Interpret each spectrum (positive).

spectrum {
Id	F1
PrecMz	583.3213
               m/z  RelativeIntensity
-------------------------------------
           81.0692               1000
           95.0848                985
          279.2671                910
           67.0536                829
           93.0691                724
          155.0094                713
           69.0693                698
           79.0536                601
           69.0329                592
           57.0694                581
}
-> Likely the lipid LPI 18:0 (C27H53O12P, [M+H-H2O]+). This scan alone may not settle the call. RT = 14.0 min

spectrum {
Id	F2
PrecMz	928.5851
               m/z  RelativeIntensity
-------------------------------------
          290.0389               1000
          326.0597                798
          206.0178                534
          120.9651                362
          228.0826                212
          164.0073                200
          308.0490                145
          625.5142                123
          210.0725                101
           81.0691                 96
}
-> Peaks explained: 228.0826 C8H15NNaO5+, 206.0178 C4H10NNaO5P+. [M+Na]+ of C47H88NO13P; a weak lead is CCCCCCCCC=CCCCCCCCC(=O)OCC(COP(=O)(O)OCCNCC1(O)OCC(O)C(O)C1O)OC(=O)CCCCCCCC=CCCCCCCCC or something close to it. Class: Glycerophospholipids. RT = 14.1 min.
Structure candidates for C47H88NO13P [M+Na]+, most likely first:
CCCCCCCCC=CCCCCCCCC(=O)OCC(COP(=O)(O)OCCNCC1(O)OCC(O)C(O)C1O)OC(=O)CCCCCCCC=CCCCCCCCC: 21%
other: 79%

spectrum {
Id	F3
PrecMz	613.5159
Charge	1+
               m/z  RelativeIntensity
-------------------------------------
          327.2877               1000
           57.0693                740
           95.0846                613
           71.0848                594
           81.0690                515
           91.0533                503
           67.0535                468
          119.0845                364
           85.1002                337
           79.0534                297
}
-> Peaks explained: 327.2877 C20H39O3+, 95.0846 C7H11+, 57.0693 C4H9+. Best ion formula, uncertain: C40H69O4+. RT = 14.0 min

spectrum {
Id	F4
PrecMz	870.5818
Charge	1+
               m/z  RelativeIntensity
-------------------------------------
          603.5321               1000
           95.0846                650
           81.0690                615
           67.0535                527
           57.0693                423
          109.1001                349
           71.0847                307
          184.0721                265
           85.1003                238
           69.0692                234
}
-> Best ion formula, uncertain: C47H85NO11P+. Another ion of the same compound would help confirm this. RT = 14.2 min

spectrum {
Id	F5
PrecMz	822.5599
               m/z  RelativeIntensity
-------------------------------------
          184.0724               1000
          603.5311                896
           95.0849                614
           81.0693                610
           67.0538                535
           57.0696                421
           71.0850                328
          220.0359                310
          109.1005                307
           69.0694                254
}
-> Best ion formula, uncertain: C44H82NNaO9P+. Another ion of the same compound would help confirm this. RT = 14.2 min

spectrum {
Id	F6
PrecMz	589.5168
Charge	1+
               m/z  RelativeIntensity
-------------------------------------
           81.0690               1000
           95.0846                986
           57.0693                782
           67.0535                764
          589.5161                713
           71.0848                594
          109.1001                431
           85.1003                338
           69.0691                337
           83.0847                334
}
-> Fragment formulas: 109.1001 C8H13+, 95.0846 C7H11+, 81.0690 C6H9+, 71.0848 C5H11+, 67.0535 C5H7+, 57.0693 C4H9+. C38H69O4+; most likely C38H70O5 as [M+H-H2O]+. No structure assigned. RT = 14.2 min

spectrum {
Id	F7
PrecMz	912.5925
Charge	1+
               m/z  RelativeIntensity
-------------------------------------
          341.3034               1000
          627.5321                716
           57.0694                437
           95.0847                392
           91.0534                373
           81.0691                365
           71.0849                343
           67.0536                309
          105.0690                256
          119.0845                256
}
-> Fragments: 627.5321 C41H71O4+, 341.3034 C21H41O3+, 95.0847 C7H11+, 57.0694 C4H9+. Best ion formula, uncertain: C49H87NO12P+. RT = 14.1 min.
Structure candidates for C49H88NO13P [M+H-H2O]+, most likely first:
CCCCCC=CCC=CCC=CCC=CCCCC(=O)OC(COC(=O)CCCCCCCCCCCCCCCCC)COP(=O)(O)OCCNCC1(O)OCC(O)C(O)C1O: 29%
other: 71%

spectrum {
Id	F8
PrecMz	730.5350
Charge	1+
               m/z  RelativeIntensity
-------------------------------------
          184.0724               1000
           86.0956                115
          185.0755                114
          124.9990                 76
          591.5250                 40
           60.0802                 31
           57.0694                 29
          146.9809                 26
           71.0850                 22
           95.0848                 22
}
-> Main product ions: 184.0724 C5H15NO4P+, 124.9990 C2H6O4P+, 86.0956 C5H12N+. C40H77NO8P+; most likely C40H76NO8P as [M+H]+. No structure assigned. Class: Glycerophospholipids. RT = 14.2 min

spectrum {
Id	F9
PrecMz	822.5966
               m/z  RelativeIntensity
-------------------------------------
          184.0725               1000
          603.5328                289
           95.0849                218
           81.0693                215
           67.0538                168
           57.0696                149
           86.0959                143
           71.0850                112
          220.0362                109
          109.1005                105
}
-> Fragment formulas: 184.0725 C5H15NO4P+, 95.0849 C7H11+, 81.0693 C6H9+. Best ion formula, uncertain: C47H85NO8P+. RT = 14.2 min

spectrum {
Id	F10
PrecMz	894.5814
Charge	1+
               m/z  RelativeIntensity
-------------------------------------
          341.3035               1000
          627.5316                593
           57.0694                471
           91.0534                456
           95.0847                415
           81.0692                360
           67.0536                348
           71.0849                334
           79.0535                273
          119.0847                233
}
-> By mass alone: 119.0847 C9H11+, 95.0847 C7H11+, 91.0534 C7H7+, 81.0692 C6H9+, 79.0535 C6H7+, 71.0849 C5H11+, 67.0536 C5H7+, 57.0694 C4H9+. Commonly read as 91.0534 (benzyl or tropylium), though other structures fit. RT = 14.2 min

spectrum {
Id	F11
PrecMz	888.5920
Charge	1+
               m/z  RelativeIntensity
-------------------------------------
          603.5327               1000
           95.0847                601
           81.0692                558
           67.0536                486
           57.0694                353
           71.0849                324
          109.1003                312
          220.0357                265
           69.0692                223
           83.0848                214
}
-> Peaks explained: 603.5327 C39H71O4+, 95.0847 C7H11+. Best ion formula, uncertain: C47H87NO12P+. RT = 14.1 min

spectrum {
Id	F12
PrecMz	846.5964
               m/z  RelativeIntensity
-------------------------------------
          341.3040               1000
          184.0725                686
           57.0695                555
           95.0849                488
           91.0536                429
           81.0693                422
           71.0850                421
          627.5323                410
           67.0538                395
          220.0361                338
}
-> Peaks explained: 184.0725 C5H15NO4P+, 95.0849 C7H11+, 57.0695 C4H9+. Best ion formula, uncertain: C49H85NO8P+. RT = 14.0 min

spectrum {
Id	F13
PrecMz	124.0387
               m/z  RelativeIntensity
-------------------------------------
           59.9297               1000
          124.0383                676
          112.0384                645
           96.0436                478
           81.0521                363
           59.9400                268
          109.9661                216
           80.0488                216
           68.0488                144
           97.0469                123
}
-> Mass differences fit CO to 96.0436, CO2 to 80.0488. Peaks explained: 96.0436 C5H6NO+, 80.0488 C5H6N+, 68.0488 C4H6N+. C6H6NO2+; most likely C6H5NO2 as [M+H]+. No structure assigned. RT = 14.1 min

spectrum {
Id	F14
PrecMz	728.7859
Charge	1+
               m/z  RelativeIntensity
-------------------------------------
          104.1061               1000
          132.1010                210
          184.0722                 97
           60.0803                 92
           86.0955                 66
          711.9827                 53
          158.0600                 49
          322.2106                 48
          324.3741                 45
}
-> By mass alone: 132.1010 C6H14NO2+, 104.1061 C5H14NO+, 86.0955 C5H12N+, 60.0803 C3H10N+. Commonly read as 104.1061 (choline), though other structures fit. RT = 14.0 min

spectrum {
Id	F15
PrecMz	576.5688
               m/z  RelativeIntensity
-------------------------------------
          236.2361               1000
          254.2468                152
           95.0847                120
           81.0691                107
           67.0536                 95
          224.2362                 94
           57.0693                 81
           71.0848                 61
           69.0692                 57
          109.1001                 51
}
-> Assigned ions: 254.2468 C16H32NO+, 236.2361 C16H30N+. C38H74NO2+; most likely C38H75NO3 as [M+H-H2O]+. No structure assigned. RT = 14.2 min

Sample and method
MS platform: Orbitrap Fusion Lumos
Study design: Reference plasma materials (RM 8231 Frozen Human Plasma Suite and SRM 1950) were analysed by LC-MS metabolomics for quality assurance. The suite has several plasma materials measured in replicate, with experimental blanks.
Run type: blank
Method: C18 HSS T3, positive mode
Project: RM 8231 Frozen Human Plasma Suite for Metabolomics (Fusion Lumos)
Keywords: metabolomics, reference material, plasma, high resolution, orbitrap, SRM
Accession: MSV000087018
